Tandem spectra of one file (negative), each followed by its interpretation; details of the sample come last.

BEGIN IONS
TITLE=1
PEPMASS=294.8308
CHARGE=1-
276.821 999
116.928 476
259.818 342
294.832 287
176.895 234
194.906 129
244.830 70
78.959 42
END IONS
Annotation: Reads as inorganic or metal-containing ion. Confidence 0.80. Eluted at 1169 s. CE 40.

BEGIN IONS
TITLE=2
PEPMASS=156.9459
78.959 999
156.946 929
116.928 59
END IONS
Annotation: Reads as inorganic or metal-containing ion. Confidence 0.80. The spectrum may be mixed. Eluted at 1168 s. CE 40.

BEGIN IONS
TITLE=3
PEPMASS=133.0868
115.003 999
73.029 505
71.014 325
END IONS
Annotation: The ion is C6H13O3-. The spectrum may be mixed. Eluted at 1167 s. CE 40.

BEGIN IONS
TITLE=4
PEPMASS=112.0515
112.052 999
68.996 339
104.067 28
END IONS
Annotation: The ion is C4H6N3O-. A better scan would help confirm this. Eluted at 1170 s. CE 40.

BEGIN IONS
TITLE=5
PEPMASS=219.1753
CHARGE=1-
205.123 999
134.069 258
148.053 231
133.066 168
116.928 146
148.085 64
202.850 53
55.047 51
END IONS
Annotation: Best ion formula, uncertain: C15H23O-. Much of the strong signal is not assigned to this ion. Eluted at 1168 s. CE 40.

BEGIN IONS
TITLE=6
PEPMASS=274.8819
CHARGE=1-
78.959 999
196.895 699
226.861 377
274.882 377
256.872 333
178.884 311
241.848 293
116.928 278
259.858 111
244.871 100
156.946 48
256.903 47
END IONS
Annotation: Reads as inorganic or metal-containing ion. Confidence 0.80. Eluted at 1170 s. CE 40.

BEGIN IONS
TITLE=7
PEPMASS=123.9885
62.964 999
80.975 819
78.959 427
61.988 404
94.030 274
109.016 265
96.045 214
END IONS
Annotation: Reads as inorganic or metal-containing ion. Confidence 0.80. The spectrum may be mixed. Eluted at 1167 s. CE 40.

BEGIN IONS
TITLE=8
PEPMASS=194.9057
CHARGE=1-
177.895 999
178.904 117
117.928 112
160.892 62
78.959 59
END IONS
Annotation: Reads as inorganic or metal-containing ion. Confidence 0.80. Eluted at 1167 s. CE 40.

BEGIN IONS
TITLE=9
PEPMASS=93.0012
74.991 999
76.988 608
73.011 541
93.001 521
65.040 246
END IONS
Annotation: Best ion formula, uncertain: C2H5O2S-. Another ion of the same compound would help confirm this. The spectrum may be mixed. Eluted at 1169 s. CE 40.

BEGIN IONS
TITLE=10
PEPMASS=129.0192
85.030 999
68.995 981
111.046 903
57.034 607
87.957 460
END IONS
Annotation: The ion is C5H5O4-. The spectrum may be mixed. Eluted at 1169 s. CE 40.

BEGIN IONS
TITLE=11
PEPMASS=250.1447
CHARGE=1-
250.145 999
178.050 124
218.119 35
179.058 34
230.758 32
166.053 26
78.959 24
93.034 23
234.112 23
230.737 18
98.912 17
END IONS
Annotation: Best ion formula, uncertain: C14H20NO3-. This spectrum alone may not be enough to confirm it. Confidence 0.71. Eluted at 1168 s. CE 40.
Assigned peaks: 93.034: C6H5O- | 178.050: C9H8NO3- (C5H12 lost) | 179.058: C9H9NO3-• | 218.119: C13H16NO2- (CH4O lost) | 250.145: precursor

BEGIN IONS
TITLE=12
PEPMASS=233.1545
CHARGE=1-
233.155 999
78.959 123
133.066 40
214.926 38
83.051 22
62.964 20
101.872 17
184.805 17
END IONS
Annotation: Best ion formula, uncertain: C15H21O2-. Eluted at 1170 s. CE 40.

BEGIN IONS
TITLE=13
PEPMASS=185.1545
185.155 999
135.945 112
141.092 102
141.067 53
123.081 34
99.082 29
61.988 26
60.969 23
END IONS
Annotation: The ion is C11H21O2-. Eluted at 1169 s. CE 40.

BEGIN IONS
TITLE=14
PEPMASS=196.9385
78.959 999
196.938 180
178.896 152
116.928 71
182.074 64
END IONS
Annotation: [M+Na-2H]- of CH6O6P2, probably Medronic acid, O=P(O)(O)CP(=O)(O)O. Class: Organic phosphonic acids and derivatives. Another ion of the same compound would help confirm this. Confidence 0.76. The spectrum may be mixed. Eluted at 1167 s. CE 40.
Assigned peaks: 78.959: O3P- metaphosphate | 196.938: precursor

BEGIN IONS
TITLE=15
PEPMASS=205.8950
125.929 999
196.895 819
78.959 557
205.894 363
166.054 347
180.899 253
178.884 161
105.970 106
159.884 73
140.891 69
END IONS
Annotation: Reads as inorganic or metal-containing ion. Confidence 0.80. Eluted at 1167 s. CE 40.

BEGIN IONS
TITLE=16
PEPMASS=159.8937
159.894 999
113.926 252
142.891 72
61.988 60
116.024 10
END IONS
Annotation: Reads as inorganic or metal-containing ion. Confidence 0.80. Eluted at 1169 s. CE 40.

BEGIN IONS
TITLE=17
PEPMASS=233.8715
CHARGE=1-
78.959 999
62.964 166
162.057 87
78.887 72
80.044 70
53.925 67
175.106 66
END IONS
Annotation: Reads as inorganic or metal-containing ion. Confidence 0.65. Eluted at 1169 s. CE 40.

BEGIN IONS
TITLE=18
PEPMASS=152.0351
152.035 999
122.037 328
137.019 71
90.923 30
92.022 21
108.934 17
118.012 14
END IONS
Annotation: C7H6NO3-; most likely C7H7NO3 as [M-H]-. No structure assigned. Eluted at 1169 s. CE 40.

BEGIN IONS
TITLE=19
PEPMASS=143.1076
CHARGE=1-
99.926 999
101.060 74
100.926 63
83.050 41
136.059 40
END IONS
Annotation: C8H15O2-; most likely C8H16O2 as [M-H]-. No structure assigned. Much of the strong signal is not assigned to this ion. Eluted at 1170 s. CE 40.

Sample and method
Acquired on: Thermo Q Exactive HF-X Orbitrap
Study design: Untargeted metabolomics of mouse cortex and hippocampus compares normal daily sleep, rebound sleep after gentle sleep deprivation, and sickness sleep after LPS injection. All samples were collected at the same time of day to remove circadian effects.
Preparation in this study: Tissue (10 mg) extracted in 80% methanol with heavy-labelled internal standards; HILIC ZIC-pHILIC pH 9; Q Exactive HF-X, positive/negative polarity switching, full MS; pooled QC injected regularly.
Run details: run type: pooled QC; method: data-dependent MS/MS, negative mode; chromatography: HILIC; SeQuant ZIC- pHILIC (150 x 2.1mm,5um); material: Brain
Data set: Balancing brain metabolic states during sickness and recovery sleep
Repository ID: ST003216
